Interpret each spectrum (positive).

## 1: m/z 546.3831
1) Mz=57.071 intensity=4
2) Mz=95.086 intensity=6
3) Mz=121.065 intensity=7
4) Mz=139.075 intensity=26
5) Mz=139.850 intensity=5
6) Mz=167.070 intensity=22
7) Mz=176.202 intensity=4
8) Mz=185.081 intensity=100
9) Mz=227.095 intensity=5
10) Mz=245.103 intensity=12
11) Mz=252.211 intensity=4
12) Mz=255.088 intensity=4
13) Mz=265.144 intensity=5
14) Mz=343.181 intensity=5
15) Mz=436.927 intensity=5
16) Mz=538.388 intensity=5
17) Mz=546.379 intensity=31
No annotation. Eluted at 10.6 min.

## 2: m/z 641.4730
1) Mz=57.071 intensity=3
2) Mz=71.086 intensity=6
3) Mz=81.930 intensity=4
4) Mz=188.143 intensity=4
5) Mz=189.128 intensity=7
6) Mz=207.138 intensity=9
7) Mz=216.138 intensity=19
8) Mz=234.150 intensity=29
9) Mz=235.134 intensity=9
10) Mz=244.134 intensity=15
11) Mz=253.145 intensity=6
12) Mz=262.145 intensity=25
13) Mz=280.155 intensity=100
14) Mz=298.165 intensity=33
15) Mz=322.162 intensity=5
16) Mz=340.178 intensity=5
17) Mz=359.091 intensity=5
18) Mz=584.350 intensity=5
Ion formula probably C35H65N2O8+. Eluted at 10.7 min.
Annotated peaks: 71.086 C5H11+ | 188.143 C13H18N+ | 189.128 C13H17O+ | 207.138 C13H19O2+ | 216.138 C14H18NO+ | 234.150 C14H20NO2+ | 235.134 C14H19O3+ | 244.134 C15H18NO2+ | 280.155 C15H22NO4+ | 298.165 C15H24NO5+

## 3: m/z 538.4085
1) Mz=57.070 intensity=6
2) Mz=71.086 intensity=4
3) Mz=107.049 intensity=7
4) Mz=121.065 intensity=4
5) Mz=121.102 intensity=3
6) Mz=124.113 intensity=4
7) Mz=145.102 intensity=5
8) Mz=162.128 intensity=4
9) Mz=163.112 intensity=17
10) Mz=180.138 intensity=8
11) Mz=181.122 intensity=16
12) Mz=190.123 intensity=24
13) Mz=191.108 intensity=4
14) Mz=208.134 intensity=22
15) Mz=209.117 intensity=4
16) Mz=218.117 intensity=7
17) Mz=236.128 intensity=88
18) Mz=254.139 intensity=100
Ranked ion formulas (unconfirmed): C29H57NNaO6+ (score 0.10, explains 92%). Eluted at 10.7 min.

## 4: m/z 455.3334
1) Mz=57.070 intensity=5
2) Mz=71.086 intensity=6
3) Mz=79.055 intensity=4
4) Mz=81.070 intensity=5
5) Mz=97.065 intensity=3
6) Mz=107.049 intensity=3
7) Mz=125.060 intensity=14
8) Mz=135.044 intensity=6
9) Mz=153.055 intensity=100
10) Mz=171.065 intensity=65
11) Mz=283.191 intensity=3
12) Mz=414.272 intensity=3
No annotation. Eluted at 10.7 min.

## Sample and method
Organism: Mus musculus
Mass spectrometer: Q Exactive
Preparation in this study: Microflow LC on a Q Exactive.
Study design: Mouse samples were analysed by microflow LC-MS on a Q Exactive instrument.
Method: microflow LC, Q Exactive
Title: 07192021 samples QE data
MassIVE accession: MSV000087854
